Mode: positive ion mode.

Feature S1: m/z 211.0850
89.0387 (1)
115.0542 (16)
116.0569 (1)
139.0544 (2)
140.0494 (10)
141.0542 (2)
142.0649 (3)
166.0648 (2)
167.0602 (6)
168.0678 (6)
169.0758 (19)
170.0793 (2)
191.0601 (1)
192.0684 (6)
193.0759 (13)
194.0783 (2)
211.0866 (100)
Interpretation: C13H11N2O+; most likely C13H10N2O as [M+H]+. No structure assigned. (p = 0.89). Observed at 12.1 min.
Annotated peaks: 211.0866: C13H11N2O+ precursor; 193.0759: C13H9N2+ loss of H2O; 169.0758: C11H9N2+ loss of C2H2O; 167.0602: C11H7N2+ loss of C2H4O; 166.0648: C12H8N+ loss of CH3NO; 142.0649: C10H8N+ loss of C3H3NO; 140.0494: C10H6N+ loss of C3H5NO; 139.0544: C11H7+ loss of C2H4N2O; 115.0542: C9H7+ loss of C4H4N2O

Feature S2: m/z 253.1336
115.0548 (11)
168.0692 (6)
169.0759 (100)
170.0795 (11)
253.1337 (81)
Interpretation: C16H17N2O+; most likely C16H16N2O as [M+H]+. No structure assigned. (p = 0.78). Observed at 8.6 min.
Annotated peaks: 253.1337: C16H17N2O+ precursor; 169.0759: C11H9N2+ loss of C5H8O; 115.0548: C9H7+ loss of C7H10N2O

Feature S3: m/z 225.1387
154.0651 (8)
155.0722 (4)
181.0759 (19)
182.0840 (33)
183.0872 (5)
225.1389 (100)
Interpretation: [M+H]+ of C15H16N2; a weak lead is 1-butyl-9H-pyrido[3,4-b]indole, CCCCc1nccc2c1[nH]c1ccccc12 or something close to it. (p = 0.51). Observed at 9.8 min.
Annotated peaks: 225.1389: C15H17N2+ precursor; 181.0759: C12H9N2+ loss of C3H8; 154.0651: C11H8N+ loss of C4H9N
Candidates for C15H16N2 [M+H]+, with the chance of each: 1-(2-methylpropyl)-9H-pyrido[3,4-b]indole, CC(C)Cc1nccc2c1[nH]c1ccccc12 (0.30); 1-butyl-9H-pyrido[3,4-b]indole, CCCCc1nccc2c1[nH]c1ccccc12 (0.16); Marinoquinoline B, CC(C)Cc1nc2ccccc2c2cc[nH]c12 (0.04); not listed (0.50)

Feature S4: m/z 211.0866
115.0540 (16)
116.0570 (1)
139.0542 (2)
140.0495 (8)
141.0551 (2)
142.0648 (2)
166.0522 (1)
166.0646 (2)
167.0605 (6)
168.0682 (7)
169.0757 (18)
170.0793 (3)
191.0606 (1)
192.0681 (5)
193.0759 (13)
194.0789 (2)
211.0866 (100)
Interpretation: [M+H]+ of C13H10N2O; a weak lead is 1-acetyl beta carboline, CC(=O)c1nccc2c1[nH]c1ccccc12 or something close to it. (p = 0.58). Observed at 12.0 min.
Annotated peaks: 211.0866: C13H11N2O+ precursor; 193.0759: C13H9N2+ loss of H2O; 169.0757: C11H9N2+ loss of C2H2O; 167.0605: C11H7N2+ loss of C2H4O; 166.0646: C12H8N+ loss of CH3NO; 142.0648: C10H8N+ loss of C3H3NO; 140.0495: C10H6N+ loss of C3H5NO; 139.0542: C11H7+ loss of C2H4N2O; 115.0540: C9H7+ loss of C4H4N2O
Candidates for C13H10N2O [M+H]+, with the chance of each: 1-acetyl beta carboline, CC(=O)c1nccc2c1[nH]c1ccccc12 (0.48); 1-(1H-perimidin-2-yl)ethanone, CC(=O)C1=Nc2cccc3cccc(c23)N1 (0.06); 1-(9H-pyrido[3,4-b]indol-4-yl)ethanone, CC(=O)c1cncc2[nH]c3ccccc3c12 (0.03); not listed (0.43)

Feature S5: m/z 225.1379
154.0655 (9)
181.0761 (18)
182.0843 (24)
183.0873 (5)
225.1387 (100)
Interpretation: [M+H]+ of C15H16N2; a weak lead is 1-butyl-9H-pyrido[3,4-b]indole, CCCCc1nccc2c1[nH]c1ccccc12 or something close to it. (p = 0.51). Observed at 10.0 min.
Annotated peaks: 225.1387: C15H17N2+ precursor; 181.0761: C12H9N2+ loss of C3H8; 154.0655: C11H8N+ loss of C4H9N
Candidates for C15H16N2 [M+H]+, with the chance of each: 1-(2-methylpropyl)-9H-pyrido[3,4-b]indole, CC(C)Cc1nccc2c1[nH]c1ccccc12 (0.30); 1-butyl-9H-pyrido[3,4-b]indole, CCCCc1nccc2c1[nH]c1ccccc12 (0.16); Marinoquinoline B, CC(C)Cc1nc2ccccc2c2cc[nH]c12 (0.04); not listed (0.50)

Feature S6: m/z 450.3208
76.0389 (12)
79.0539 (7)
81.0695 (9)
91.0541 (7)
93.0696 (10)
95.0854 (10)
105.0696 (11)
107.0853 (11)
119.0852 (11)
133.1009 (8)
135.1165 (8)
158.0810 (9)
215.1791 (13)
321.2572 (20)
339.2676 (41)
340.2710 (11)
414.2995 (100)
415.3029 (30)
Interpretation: [M+H]+ of C26H43NO5; probably Glycoursodeoxycholic acid, CC(CCC(=O)NCC(=O)O)C1CCC2C3C(O)CC4CC(O)CCC4(C)C3CCC12C or a near isomer. Likely class: Steroids and steroid derivatives. A better scan would help confirm this. (p = 0.89). Observed at 13.4 min.
Annotated peaks: 414.2995: C26H40NO3+ loss of 2 H2O; 339.2676: C24H35O+ loss of C2H9NO4; 321.2572: C24H33+ loss of C2H11NO5; 215.1791: C16H23+; 158.0810: C7H12NO3+; 135.1165: C10H15+; 133.1009: C10H13+; 119.0852: C9H11+; 107.0853: C8H11+; 105.0696: C8H9+; 95.0854: C7H11+; 93.0696: C7H9+; 91.0541: C7H7+; 81.0695: C6H9+; 79.0539: C6H7+; 76.0389: C2H6NO2+
Candidates for C26H43NO5 [M+H]+, with the chance of each: Glycoursodeoxycholic acid, CC(CCC(=O)NCC(=O)O)C1CCC2C3C(O)CC4CC(O)CCC4(C)C3CCC12C (0.22); Glycohyodeoxycholic acid, CC(CCC(=O)NCC(=O)O)C1CCC2C3CC(O)C4CC(O)CCC4(C)C3CCC12C (0.11); glycodeoxycholic acid, CC(CCC(=O)NCC(=O)O)C1CCC2C3CCC4CC(O)CCC4(C)C3CC(O)C12C (0.10); not listed (0.57)

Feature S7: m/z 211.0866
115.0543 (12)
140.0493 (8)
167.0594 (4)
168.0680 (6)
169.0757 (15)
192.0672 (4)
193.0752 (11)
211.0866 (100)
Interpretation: [M+H]+ of C13H10N2O; a weak lead is 1-acetyl beta carboline, CC(=O)c1nccc2c1[nH]c1ccccc12 or something close to it. (p = 0.58). Observed at 12.0 min.
Annotated peaks: 211.0866: C13H11N2O+ precursor; 193.0752: C13H9N2+ loss of H2O; 169.0757: C11H9N2+ loss of C2H2O; 167.0594: C11H7N2+ loss of C2H4O; 140.0493: C10H6N+ loss of C3H5NO; 115.0543: C9H7+ loss of C4H4N2O
Candidates for C13H10N2O [M+H]+, with the chance of each: 1-acetyl beta carboline, CC(=O)c1nccc2c1[nH]c1ccccc12 (0.48); 1-(1H-perimidin-2-yl)ethanone, CC(=O)C1=Nc2cccc3cccc(c23)N1 (0.06); 1-(9H-pyrido[3,4-b]indol-4-yl)ethanone, CC(=O)c1cncc2[nH]c3ccccc3c12 (0.03); not listed (0.43)

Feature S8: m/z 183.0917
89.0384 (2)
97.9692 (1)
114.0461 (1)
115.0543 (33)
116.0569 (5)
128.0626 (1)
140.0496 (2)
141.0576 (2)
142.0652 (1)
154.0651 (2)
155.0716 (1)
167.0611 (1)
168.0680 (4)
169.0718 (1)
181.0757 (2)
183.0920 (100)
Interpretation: Likely Harman, Cc1nccc2c1[nH]c1ccccc12 (C12H10N2, [M+H]+). Likely class: Harmala alkaloids. (p = 0.81). Observed at 8.1 min.
Annotated peaks: 183.0920: C12H11N2+ precursor; 154.0651: C11H8N+ loss of CH3N; 140.0496: C10H6N+ loss of C2H5N; 115.0543: C9H7+ loss of C3H4N2; 89.0384: C7H5+ loss of C5H6N2
Candidates for C12H10N2 [M+H]+, with the chance of each: Harman, Cc1nccc2c1[nH]c1ccccc12 (0.81); not listed (0.19)

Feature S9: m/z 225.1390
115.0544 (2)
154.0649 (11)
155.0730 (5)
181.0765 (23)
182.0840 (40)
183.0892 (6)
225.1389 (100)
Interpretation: [M+H]+ of C15H16N2; a weak lead is 1-butyl-9H-pyrido[3,4-b]indole, CCCCc1nccc2c1[nH]c1ccccc12 or something close to it. (p = 0.51). Observed at 9.8 min.
Annotated peaks: 225.1389: C15H17N2+ precursor; 181.0765: C12H9N2+ loss of C3H8; 154.0649: C11H8N+ loss of C4H9N; 115.0544: C9H7+ loss of C6H10N2
Candidates for C15H16N2 [M+H]+, with the chance of each: 1-(2-methylpropyl)-9H-pyrido[3,4-b]indole, CC(C)Cc1nccc2c1[nH]c1ccccc12 (0.30); 1-butyl-9H-pyrido[3,4-b]indole, CCCCc1nccc2c1[nH]c1ccccc12 (0.16); Marinoquinoline B, CC(C)Cc1nc2ccccc2c2cc[nH]c12 (0.04); not listed (0.50)

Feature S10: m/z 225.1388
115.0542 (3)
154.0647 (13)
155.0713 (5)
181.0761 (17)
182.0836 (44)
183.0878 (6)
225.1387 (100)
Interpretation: [M+H]+ of C15H16N2; a weak lead is 1-butyl-9H-pyrido[3,4-b]indole, CCCCc1nccc2c1[nH]c1ccccc12 or something close to it. (p = 0.51). Observed at 9.8 min.
Annotated peaks: 225.1387: C15H17N2+ precursor; 181.0761: C12H9N2+ loss of C3H8; 154.0647: C11H8N+ loss of C4H9N; 115.0542: C9H7+ loss of C6H10N2
Candidates for C15H16N2 [M+H]+, with the chance of each: 1-(2-methylpropyl)-9H-pyrido[3,4-b]indole, CC(C)Cc1nccc2c1[nH]c1ccccc12 (0.30); 1-butyl-9H-pyrido[3,4-b]indole, CCCCc1nccc2c1[nH]c1ccccc12 (0.16); Marinoquinoline B, CC(C)Cc1nc2ccccc2c2cc[nH]c12 (0.04); not listed (0.50)

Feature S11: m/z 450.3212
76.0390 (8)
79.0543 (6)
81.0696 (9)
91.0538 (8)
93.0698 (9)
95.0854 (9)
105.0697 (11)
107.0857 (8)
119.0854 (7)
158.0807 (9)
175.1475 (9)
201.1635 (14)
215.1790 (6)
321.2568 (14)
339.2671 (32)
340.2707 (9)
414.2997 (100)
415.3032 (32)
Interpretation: [M+H]+ of C26H43NO5; best candidate, uncertain: glycodeoxycholic acid, CC(CCC(=O)NCC(=O)O)C1CCC2C3CCC4CC(O)CCC4(C)C3CC(O)C12C. Likely class: Steroids and steroid derivatives. (p = 0.66). Observed at 13.3 min.
Annotated peaks: 414.2997: C26H40NO3+ loss of 2 H2O; 339.2671: C24H35O+ loss of C2H9NO4; 321.2568: C24H33+ loss of C2H11NO5; 215.1790: C16H23+; 201.1635: C15H21+; 175.1475: C13H19+; 158.0807: C7H12NO3+; 119.0854: C9H11+; 107.0857: C8H11+; 105.0697: C8H9+; 95.0854: C7H11+; 93.0698: C7H9+; 91.0538: C7H7+; 81.0696: C6H9+; 79.0543: C6H7+; 76.0390: C2H6NO2+
Candidates for C26H43NO5 [M+H]+, with the chance of each: glycodeoxycholic acid, CC(CCC(=O)NCC(=O)O)C1CCC2C3CCC4CC(O)CCC4(C)C3CC(O)C12C (0.66); Glycoursodeoxycholic acid, CC(CCC(=O)NCC(=O)O)C1CCC2C3C(O)CC4CC(O)CCC4(C)C3CCC12C (0.05); not listed (0.29)

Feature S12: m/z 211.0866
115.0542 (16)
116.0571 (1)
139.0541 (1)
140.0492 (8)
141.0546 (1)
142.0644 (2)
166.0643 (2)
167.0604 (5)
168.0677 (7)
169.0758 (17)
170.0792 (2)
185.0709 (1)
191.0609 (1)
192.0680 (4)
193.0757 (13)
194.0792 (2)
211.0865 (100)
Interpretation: [M+H]+ of C13H10N2O; a weak lead is 1-acetyl beta carboline, CC(=O)c1nccc2c1[nH]c1ccccc12 or something close to it. (p = 0.58). Observed at 12.1 min.
Annotated peaks: 211.0865: C13H11N2O+ precursor; 193.0757: C13H9N2+ loss of H2O; 169.0758: C11H9N2+ loss of C2H2O; 167.0604: C11H7N2+ loss of C2H4O; 166.0643: C12H8N+ loss of CH3NO; 142.0644: C10H8N+ loss of C3H3NO; 140.0492: C10H6N+ loss of C3H5NO; 139.0541: C11H7+ loss of C2H4N2O; 115.0542: C9H7+ loss of C4H4N2O
Candidates for C13H10N2O [M+H]+, with the chance of each: 1-acetyl beta carboline, CC(=O)c1nccc2c1[nH]c1ccccc12 (0.48); 1-(1H-perimidin-2-yl)ethanone, CC(=O)C1=Nc2cccc3cccc(c23)N1 (0.06); 1-(9H-pyrido[3,4-b]indol-4-yl)ethanone, CC(=O)c1cncc2[nH]c3ccccc3c12 (0.03); not listed (0.43)

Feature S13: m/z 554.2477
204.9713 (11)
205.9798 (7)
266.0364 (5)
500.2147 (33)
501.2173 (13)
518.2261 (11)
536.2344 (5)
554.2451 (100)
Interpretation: Neutral losses: H2O to 536.2344, 2 H2O to 518.2261, 3 H2O to 500.2147. Ranked ion formulas (unconfirmed): C27H37N3NaO8+ (score 0.10, explains 100%). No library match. Observed at 11.4 min.

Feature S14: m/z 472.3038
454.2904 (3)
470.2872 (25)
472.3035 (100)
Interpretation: C26H43NNaO5+; most likely C26H43NO5 as [M+Na]+. No structure assigned. Observed at 13.3 min.

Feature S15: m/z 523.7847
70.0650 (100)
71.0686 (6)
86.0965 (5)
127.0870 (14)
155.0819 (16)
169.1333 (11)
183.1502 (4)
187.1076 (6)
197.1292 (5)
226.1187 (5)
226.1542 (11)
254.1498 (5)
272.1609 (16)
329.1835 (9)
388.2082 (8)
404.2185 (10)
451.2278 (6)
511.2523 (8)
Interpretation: Low-mass fragments fit 86.0965 C5H12N+, 70.0650 C4H8N+. Often a marker: 70.0650 (proline immonium); isomers are possible. No formula scored well. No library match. Observed at 8.3 min.

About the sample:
Organisms in the study include: Alphaproteobacteria, Gammaproteobacteria, Epsilonproteobacteria, Rubrobacteridae
Instrument: maXis
Preparation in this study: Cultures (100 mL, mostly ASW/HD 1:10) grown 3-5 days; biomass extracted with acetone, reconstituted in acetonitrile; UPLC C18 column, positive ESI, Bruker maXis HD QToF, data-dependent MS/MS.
Material: bacterial cells
Method: C18 reversed phase, positive ESI, maXis QToF
Extract: acetone extract of biomass
Dataset: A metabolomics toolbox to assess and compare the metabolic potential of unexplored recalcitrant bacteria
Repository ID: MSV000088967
